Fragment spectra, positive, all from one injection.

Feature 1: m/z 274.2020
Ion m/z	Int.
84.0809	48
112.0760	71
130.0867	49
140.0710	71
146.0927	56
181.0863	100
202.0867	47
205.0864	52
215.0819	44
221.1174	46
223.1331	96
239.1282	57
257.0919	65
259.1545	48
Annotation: Tentative composition C14H28NO4+. This scan alone may not settle the call. Eluted at 2.5 min.

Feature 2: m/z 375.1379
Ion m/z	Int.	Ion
86.0966	68	C5H12N+
116.0709	100	C5H10NO2+
120.0811	73	C8H10N+
121.0651	28	C8H9O+
150.0375	79	C8H8NS+
164.0530	44	C9H10NS+
178.0325	30	C9H8NOS+
181.0797	28	C9H13N2S+
194.0276	31	C9H8NO2S+
207.0590	35	C10H11N2OS+
233.1651	64
306.1363	24	C19H18N2O2+•
339.1165	39	C19H19N2O2S+ loss of 2 H2O
375.1378	63	C19H23N2O4S+ (precursor)
Annotation: C19H23N2O4S+; most likely C19H22N2O4S as [M+H]+. No structure assigned. Likely class: Benzothiazepines. Eluted at 2.6 min.

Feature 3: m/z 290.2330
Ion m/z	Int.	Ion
84.0810	26
99.0443	27	C5H7O2+
101.0599	33	C5H9O2+
109.0651	25	C7H9O+
111.0807	25	C7H11O+
127.0755	41	C7H11O2+
149.0965	31	C10H13O+
169.0861	52
174.0664	26
195.1021	65
209.1175	35
209.1540	42	C13H21O2+ loss of C2H11NO2
237.1124	100
255.1231	79
Annotation: Tentative composition C15H32NO4+. This scan alone may not settle the call. Eluted at 2.6 min.

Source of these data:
Species: Homo sapiens
Mass spectrometer: Q Exactive
Study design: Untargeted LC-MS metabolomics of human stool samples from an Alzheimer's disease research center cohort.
Material: stool
Study: U19 Stanford ADRC Samples
Tags: metabolomics, stool samples
